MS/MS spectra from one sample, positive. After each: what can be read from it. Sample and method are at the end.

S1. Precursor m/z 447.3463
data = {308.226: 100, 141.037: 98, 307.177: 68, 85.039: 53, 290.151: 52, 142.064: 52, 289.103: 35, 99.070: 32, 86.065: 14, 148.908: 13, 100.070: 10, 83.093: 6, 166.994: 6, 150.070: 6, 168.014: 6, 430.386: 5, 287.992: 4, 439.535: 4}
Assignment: Ion formula probably C28H47O4+. A better scan would help confirm this. Some main peaks are unassigned, so the spectrum may be mixed. Observed at 897 s.

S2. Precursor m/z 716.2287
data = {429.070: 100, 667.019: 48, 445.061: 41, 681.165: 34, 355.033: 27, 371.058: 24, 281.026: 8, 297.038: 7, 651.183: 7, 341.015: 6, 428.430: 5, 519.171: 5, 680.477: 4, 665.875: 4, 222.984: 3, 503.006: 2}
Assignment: Reads as siloxane background ion. A better scan would help confirm this. Observed at 900 s.

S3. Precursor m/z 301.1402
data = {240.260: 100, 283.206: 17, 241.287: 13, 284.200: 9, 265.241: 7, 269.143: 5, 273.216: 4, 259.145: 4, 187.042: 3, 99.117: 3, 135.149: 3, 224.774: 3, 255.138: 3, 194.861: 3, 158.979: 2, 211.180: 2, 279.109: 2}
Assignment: Composition C16H22NaO4+; not identified further. This ion alone may not settle the call. Some main peaks are unassigned, so the spectrum may be mixed. Observed at 903 s.

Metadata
Sample origin: Homo sapiens
MS platform: LTQ Velos ETD
Material: blood plasma
Clinical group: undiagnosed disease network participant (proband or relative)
Method: LC-MS/MS lipidomics positive mode
Study: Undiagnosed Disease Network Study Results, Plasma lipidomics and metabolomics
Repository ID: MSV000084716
